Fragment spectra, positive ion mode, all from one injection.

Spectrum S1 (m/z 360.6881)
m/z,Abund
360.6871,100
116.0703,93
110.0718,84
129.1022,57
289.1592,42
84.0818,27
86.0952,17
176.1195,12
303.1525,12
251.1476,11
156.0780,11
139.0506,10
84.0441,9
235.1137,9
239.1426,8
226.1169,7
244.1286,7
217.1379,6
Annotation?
Fragments with one fitting formula: 116.0703 C5H10NO2+, 86.0952 C5H12N+, 84.0818 C5H10N+. Possible markers: 86.0952 (leucine or isoleucine immonium), 84.0818 (lysine or pipecolate immonium). Retention time: 1.1 min.

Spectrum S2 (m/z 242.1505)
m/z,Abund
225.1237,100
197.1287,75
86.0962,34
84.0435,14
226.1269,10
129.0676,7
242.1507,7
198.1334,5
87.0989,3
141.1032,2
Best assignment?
[M+H]+ of C11H19N3O3; a weak lead is CC(C)CC1NC(=O)C(CCC(N)=O)NC1=O or something close to it. Class: Carboxylic acids and derivatives. (p = 0.63). Retention time: 1.1 min.
Peak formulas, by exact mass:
84.0435 C4H6NO+ loss of C7H14N2O2
86.0962 C5H12N+ loss of C6H8N2O3
197.1287 C10H17N2O2+ loss of CH3NO
225.1237 C11H17N2O3+ loss of NH3
242.1507 C11H20N3O3+ (precursor)
Candidates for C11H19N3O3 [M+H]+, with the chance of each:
CC(C)CC1NC(=O)C(CCC(N)=O)NC1=O 0.63
3-(5-butan-2-yl-3,6-dioxopiperazin-2-yl)propanamide, CCC(C)C1NC(=O)C(CCC(N)=O)NC1=O (in silico) 0.03
something else 0.34

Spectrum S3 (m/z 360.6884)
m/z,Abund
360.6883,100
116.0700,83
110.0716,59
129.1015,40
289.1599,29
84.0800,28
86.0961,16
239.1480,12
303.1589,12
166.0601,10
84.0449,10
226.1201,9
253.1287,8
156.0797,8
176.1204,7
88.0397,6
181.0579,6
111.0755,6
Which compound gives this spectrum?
Fragments with one fitting formula: 116.0700 C5H10NO2+, 88.0397 C3H6NO2+, 86.0961 C5H12N+, 84.0800 C5H10N+, 84.0449 C4H6NO+. Possible markers: 86.0961 (leucine or isoleucine immonium), 84.0800 (lysine or pipecolate immonium). Retention time: 1.1 min.

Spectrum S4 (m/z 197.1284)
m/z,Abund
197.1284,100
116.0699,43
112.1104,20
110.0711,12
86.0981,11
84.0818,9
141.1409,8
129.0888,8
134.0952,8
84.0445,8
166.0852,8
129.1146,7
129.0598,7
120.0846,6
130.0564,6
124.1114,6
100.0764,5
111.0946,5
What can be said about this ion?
Tentative composition C10H17N2O2+. (p = 0.79). Retention time: 1.1 min.
Peak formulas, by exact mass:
84.0445 C4H6NO+ loss of C6H11NO
84.0818 C5H10N+ loss of C5H7NO2
100.0764 C5H10NO+ loss of C5H7NO
112.1104 C7H14N+ loss of C3H3NO2
116.0699 C5H10NO2+ loss of C5H7N
124.1114 C8H14N+ loss of C2H3NO2
134.0952 C9H12N+ loss of CH5NO2
166.0852 C9H12NO2+ loss of CH5N
197.1284 C10H17N2O2+ (precursor)

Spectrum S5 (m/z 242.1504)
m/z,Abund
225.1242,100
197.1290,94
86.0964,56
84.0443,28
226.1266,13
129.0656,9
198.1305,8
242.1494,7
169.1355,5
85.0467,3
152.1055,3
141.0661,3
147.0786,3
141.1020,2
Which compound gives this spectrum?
[M+H]+ of C11H19N3O3; a weak lead is CC(C)CC1NC(=O)C(CCC(N)=O)NC1=O or something close to it. Class: Carboxylic acids and derivatives. (p = 0.63). Retention time: 1.1 min.
Peak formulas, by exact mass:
84.0443 C4H6NO+ loss of C7H14N2O2
86.0964 C5H12N+ loss of C6H8N2O3
129.0656 C5H9N2O2+ loss of C6H11NO
197.1290 C10H17N2O2+ loss of CH3NO
225.1242 C11H17N2O3+ loss of NH3
242.1494 C11H20N3O3+ (precursor)
Candidates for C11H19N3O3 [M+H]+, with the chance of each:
CC(C)CC1NC(=O)C(CCC(N)=O)NC1=O 0.63
3-(5-butan-2-yl-3,6-dioxopiperazin-2-yl)propanamide, CCC(C)C1NC(=O)C(CCC(N)=O)NC1=O (in silico) 0.03
something else 0.34

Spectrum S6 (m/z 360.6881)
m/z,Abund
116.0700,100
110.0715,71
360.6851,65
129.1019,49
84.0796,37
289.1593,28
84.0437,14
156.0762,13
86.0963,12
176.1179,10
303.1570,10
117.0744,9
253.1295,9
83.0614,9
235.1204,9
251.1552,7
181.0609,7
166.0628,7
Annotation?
Fragments with one fitting formula: 116.0700 C5H10NO2+, 86.0963 C5H12N+, 84.0796 C5H10N+, 83.0614 C4H7N2+. Possible markers: 84.0796 (lysine or pipecolate immonium). Retention time: 1.1 min.

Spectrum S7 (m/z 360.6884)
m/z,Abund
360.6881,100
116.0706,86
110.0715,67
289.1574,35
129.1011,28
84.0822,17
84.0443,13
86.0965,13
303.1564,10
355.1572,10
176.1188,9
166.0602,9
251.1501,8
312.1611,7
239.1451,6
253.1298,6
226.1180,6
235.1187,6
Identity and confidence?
Fragments with one fitting formula: 116.0706 C5H10NO2+, 86.0965 C5H12N+, 84.0822 C5H10N+. Possible markers: 86.0965 (leucine or isoleucine immonium), 84.0822 (lysine or pipecolate immonium). Retention time: 1.1 min.

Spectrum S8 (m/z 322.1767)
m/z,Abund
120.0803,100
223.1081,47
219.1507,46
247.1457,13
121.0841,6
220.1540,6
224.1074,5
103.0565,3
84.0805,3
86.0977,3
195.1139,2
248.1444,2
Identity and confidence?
Likely Val-Phe-Gly, CC(C)C(N)C(=O)NC(Cc1ccccc1)C(=O)NCC(=O)O or a close isomer (C16H23N3O4, [M+H]+). Class: Polypeptides. (p = 0.79). Retention time: 1.1 min.
Peak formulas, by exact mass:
120.0803 C8H10N+
219.1507 C13H19N2O+ loss of C3H5NO3
223.1081 C11H15N2O3+ loss of C5H9NO
224.1074 C15H14NO+ loss of CH10N2O3
247.1457 C14H19N2O2+ loss of C2H5NO2
Candidates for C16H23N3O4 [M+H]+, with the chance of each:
Val-Phe-Gly, CC(C)C(N)C(=O)NC(Cc1ccccc1)C(=O)NCC(=O)O 0.79
something else 0.21

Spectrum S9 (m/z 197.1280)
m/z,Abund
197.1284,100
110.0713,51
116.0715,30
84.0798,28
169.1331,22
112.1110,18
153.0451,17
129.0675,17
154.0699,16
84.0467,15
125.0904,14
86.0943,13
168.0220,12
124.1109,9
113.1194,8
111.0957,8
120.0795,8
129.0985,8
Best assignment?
Tentative composition C10H17N2O2+. (p = 0.58). Retention time: 1.1 min.
Peak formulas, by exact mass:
84.0798 C5H10N+ loss of C5H7NO2
112.1110 C7H14N+ loss of C3H3NO2
116.0715 C5H10NO2+ loss of C5H7N
120.0795 C8H10N+ loss of C2H7NO2
124.1109 C8H14N+ loss of C2H3NO2
169.1331 C9H17N2O+ loss of CO
197.1284 C10H17N2O2+ (precursor)

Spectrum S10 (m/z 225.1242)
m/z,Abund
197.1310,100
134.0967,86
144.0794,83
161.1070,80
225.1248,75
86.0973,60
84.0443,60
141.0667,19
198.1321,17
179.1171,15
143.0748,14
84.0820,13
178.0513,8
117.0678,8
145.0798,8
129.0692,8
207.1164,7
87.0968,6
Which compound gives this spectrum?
Likely formula C11H16N2O3 ([M+H]+, ion C11H17N2O3+). (p = 0.70). Retention time: 1.2 min.
Peak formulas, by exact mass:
84.0443 C4H6NO+ loss of C7H11NO2
84.0820 C5H10N+ loss of C6H7NO3
86.0973 C5H12N+ loss of C6H5NO3
129.0692 C10H9+ loss of CH8N2O3
134.0967 C9H12N+ loss of C2H5NO3
141.0667 C6H9N2O2+ loss of C5H8O
144.0794 C10H10N+ loss of CH7NO3
161.1070 C10H13N2+ loss of CH2O2 + H2O
179.1171 C10H15N2O+ loss of CH2O2
225.1248 C11H17N2O3+ (precursor)
Candidates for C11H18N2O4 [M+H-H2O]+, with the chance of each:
Pyroglutamylleucine, CC(C)CC(NC(=O)C1CCC(=O)N1)C(=O)O 0.17
CC(C)CC1NC(=O)C(CCC(=O)O)NC1=O 0.06
3-(5-butan-2-yl-3,6-dioxopiperazin-2-yl)propanoic acid, CCC(C)C1NC(=O)C(CCC(=O)O)NC1=O 0.04
something else 0.73

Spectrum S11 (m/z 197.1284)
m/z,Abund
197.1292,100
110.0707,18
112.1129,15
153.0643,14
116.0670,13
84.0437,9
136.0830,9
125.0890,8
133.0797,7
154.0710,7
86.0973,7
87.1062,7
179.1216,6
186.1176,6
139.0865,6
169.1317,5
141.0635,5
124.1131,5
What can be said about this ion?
Tentative composition C10H17N2O2+. A better scan would help confirm this. Retention time: 1.2 min.

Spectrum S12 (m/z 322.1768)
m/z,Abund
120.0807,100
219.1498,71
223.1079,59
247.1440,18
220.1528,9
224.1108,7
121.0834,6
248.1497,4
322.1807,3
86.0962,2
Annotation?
Likely Val-Phe-Gly, CC(C)C(N)C(=O)NC(Cc1ccccc1)C(=O)NCC(=O)O or a close isomer (C16H23N3O4, [M+H]+). Class: Polypeptides. (p = 0.79). Retention time: 1.2 min.
Peak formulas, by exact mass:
120.0807 C8H10N+
219.1498 C13H19N2O+ loss of C3H5NO3
223.1079 C11H15N2O3+ loss of C5H9NO
247.1440 C14H19N2O2+ loss of C2H5NO2
Candidates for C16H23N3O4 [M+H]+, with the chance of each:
Val-Phe-Gly, CC(C)C(N)C(=O)NC(Cc1ccccc1)C(=O)NCC(=O)O 0.79
something else 0.21

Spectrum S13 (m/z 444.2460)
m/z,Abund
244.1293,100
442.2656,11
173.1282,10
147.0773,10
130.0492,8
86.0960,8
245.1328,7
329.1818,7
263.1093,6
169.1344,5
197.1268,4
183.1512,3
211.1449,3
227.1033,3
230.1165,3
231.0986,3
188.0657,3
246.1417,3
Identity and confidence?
Likely formula C19H33N5O7 ([M+H]+, ion C19H34N5O7+). (p = 0.77). Retention time: 1.2 min.
Peak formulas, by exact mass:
86.0960 C5H12N+
130.0492 C5H8NO3+
147.0773 C5H11N2O3+
169.1344 C9H17N2O+
173.1282 C8H17N2O2+
244.1293 C10H18N3O4+
329.1818 C14H25N4O5+ loss of C5H9NO2

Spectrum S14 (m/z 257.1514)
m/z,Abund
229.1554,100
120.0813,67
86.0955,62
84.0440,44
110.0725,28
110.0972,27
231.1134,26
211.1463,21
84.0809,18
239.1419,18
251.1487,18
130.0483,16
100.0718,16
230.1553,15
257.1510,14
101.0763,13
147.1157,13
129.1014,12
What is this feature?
Likely formula C12H20N2O4 ([M+H]+, ion C12H21N2O4+). A better scan would help confirm this. (p = 0.76). Retention time: 1.2 min.
Peak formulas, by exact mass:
84.0440 C4H6NO+ loss of C8H15NO3
84.0809 C5H10N+ loss of C7H11NO4
86.0955 C5H12N+ loss of C7H9NO4
110.0972 C7H12N+ loss of C5H9NO4
120.0813 C8H10N+ loss of C4H11NO4
129.1014 C6H13N2O+ loss of C6H8O3
130.0483 C5H8NO3+ loss of C7H13NO
147.1157 C11H15+ loss of CH6N2O4
229.1554 C11H21N2O3+ loss of CO
257.1510 C12H21N2O4+ (precursor)

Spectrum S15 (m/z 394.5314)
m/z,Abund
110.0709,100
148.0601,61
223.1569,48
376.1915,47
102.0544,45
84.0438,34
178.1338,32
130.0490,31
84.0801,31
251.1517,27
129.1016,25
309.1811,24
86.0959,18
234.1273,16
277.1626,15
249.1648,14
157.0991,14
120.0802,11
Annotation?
Fragments with one fitting formula: 102.0544 C4H8NO2+, 86.0959 C5H12N+, 84.0801 C5H10N+. Possible markers: 86.0959 (leucine or isoleucine immonium), 84.0801 (lysine or pipecolate immonium). Retention time: 1.2 min.

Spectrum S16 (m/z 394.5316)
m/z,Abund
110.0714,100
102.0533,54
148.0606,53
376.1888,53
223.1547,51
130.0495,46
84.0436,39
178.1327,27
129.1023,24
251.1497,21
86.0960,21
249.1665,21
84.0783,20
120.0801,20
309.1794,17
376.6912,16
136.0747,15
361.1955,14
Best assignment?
Fragments with one fitting formula: 102.0533 C4H8NO2+, 86.0960 C5H12N+. Possible markers: 86.0960 (leucine or isoleucine immonium). Retention time: 1.2 min.

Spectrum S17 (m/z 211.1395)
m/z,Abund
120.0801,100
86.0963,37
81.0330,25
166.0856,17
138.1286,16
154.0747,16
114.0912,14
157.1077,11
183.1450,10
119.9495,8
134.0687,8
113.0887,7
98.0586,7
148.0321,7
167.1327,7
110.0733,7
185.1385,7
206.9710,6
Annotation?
Mass differences fit CO to 183.1450, 3 H2O to 157.1077. Fragments with one fitting formula: 138.1286 C9H16N+, 86.0963 C5H12N+. Possible markers: 86.0963 (leucine or isoleucine immonium). Retention time: 1.2 min.

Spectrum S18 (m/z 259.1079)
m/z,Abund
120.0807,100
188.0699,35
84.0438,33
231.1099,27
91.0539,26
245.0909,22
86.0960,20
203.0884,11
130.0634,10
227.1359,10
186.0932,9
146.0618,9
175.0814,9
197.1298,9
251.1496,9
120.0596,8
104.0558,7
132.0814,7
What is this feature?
Likely formula C14H14N2O3 ([M+H]+, ion C14H15N2O3+). A better scan would help confirm this. (p = 0.73). Retention time: 1.2 min.
Peak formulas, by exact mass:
84.0438 C4H6NO+ loss of C10H9NO2
91.0539 C7H7+ loss of C7H8N2O3
120.0807 C8H10N+ loss of C6H5NO3
130.0634 C9H8N+ loss of C5H7NO3
132.0814 C9H10N+ loss of C5H5NO3
188.0699 C11H10NO2+ loss of C3H5NO
245.0909 C13H13N2O3+ loss of CH2

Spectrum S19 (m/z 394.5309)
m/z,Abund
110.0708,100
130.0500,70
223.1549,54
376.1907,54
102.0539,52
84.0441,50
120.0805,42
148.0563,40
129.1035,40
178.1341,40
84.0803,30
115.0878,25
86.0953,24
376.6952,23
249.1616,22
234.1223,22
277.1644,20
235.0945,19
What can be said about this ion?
Fragments with one fitting formula: 129.1035 C6H13N2O+, 115.0878 C5H11N2O+, 102.0539 C4H8NO2+, 86.0953 C5H12N+, 84.0803 C5H10N+. Possible markers: 86.0953 (leucine or isoleucine immonium), 84.0803 (lysine or pipecolate immonium). Retention time: 1.2 min.

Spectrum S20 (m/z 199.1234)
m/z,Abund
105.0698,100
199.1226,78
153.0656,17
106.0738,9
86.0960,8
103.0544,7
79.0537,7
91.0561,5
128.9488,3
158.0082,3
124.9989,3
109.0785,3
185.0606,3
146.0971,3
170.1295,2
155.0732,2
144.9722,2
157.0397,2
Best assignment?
Likely formula C13H14N2 ([M+H]+, ion C13H15N2+). A better scan would help confirm this. (p = 0.77). Retention time: 1.3 min.
Peak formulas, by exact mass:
79.0537 C6H7+ loss of C7H8N2
103.0544 C8H7+ loss of C5H8N2
105.0698 C8H9+ loss of C5H6N2
199.1226 C13H15N2+ (precursor)

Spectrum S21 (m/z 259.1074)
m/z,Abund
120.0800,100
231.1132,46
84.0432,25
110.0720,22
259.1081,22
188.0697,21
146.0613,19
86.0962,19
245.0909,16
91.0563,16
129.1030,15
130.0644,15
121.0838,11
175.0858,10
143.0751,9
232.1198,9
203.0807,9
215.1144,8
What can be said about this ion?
Tentative composition C14H15N2O3+. (p = 0.64). Retention time: 1.3 min.
Peak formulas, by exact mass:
84.0432 C4H6NO+ loss of C10H9NO2
120.0800 C8H10N+ loss of C6H5NO3
130.0644 C9H8N+ loss of C5H7NO3
146.0613 C9H8NO+ loss of C5H7NO2
175.0858 C10H11N2O+ loss of C4H4O2
188.0697 C11H10NO2+ loss of C3H5NO
203.0807 C11H11N2O2+ loss of C3H4O
231.1132 C13H15N2O2+ loss of CO
245.0909 C13H13N2O3+ loss of CH2
259.1081 C14H15N2O3+ (precursor)

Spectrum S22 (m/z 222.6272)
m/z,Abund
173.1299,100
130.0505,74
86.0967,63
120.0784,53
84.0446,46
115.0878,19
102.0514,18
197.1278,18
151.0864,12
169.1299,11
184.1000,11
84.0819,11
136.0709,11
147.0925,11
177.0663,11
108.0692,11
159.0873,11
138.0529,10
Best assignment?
Unknown. Retention time: 1.3 min.

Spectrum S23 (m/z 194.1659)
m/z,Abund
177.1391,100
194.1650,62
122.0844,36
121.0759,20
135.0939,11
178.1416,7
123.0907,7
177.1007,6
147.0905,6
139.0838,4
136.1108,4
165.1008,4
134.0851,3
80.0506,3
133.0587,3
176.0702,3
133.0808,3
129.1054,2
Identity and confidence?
Likely formula C11H19N3 ([M+H]+, ion C11H20N3+). Class: Diazines. (p = 0.87). Retention time: 1.3 min.
Peak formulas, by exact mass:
121.0759 C7H9N2+ loss of C4H11N
136.1108 C9H14N+ loss of C2H6N2
177.1391 C11H17N2+ loss of NH3
194.1650 C11H20N3+ (precursor)

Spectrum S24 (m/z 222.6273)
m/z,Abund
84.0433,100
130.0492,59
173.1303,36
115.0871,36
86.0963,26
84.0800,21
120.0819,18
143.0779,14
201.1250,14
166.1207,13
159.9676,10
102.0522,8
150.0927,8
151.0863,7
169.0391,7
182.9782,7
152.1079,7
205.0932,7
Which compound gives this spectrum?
No confident match or formula. Retention time: 1.3 min.

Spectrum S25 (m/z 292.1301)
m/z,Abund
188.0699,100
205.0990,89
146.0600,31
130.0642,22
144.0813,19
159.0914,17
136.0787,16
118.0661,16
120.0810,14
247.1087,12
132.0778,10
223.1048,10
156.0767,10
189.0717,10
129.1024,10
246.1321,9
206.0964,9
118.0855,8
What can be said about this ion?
Likely NC(CO)C(=O)NC(Cc1c[nH]c2ccccc12)C(=O)O or a close isomer (C14H17N3O4, [M+H]+). Class: Carboxylic acids and derivatives. (p = 0.71). Retention time: 1.3 min.
Peak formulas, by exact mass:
118.0661 C8H8N+ loss of C6H10N2O4
118.0855 C5H12NO2+ loss of C9H6N2O2
120.0810 C8H10N+ loss of C6H8N2O4
129.1024 C6H13N2O+ loss of C8H5NO3
130.0642 C9H8N+ loss of C5H10N2O4
132.0778 C4H10N3O2+ loss of C10H8O2
144.0813 C10H10N+ loss of C4H8N2O4
146.0600 C9H8NO+ loss of C5H10N2O3
156.0767 C6H10N3O2+ loss of C8H8O2
159.0914 C10H11N2+ loss of C4H7NO4
188.0699 C11H10NO2+ loss of C3H8N2O2
205.0990 C11H13N2O2+ loss of C3H5NO2
247.1087 C13H15N2O3+ loss of CH3NO
Candidates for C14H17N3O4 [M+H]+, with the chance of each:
NC(CO)C(=O)NC(Cc1c[nH]c2ccccc12)C(=O)O 0.71
NC(COC(=O)C(N)Cc1c[nH]c2ccccc12)C(=O)O 0.04
something else 0.25

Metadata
Study organism: Escherichia coli
MS platform: maXis 4G
Material: culture supernatant
Extract: solid-phase extraction, methanol eluate
Medium: tryptic soy broth
Project: AMG Bloom Attack
Accession: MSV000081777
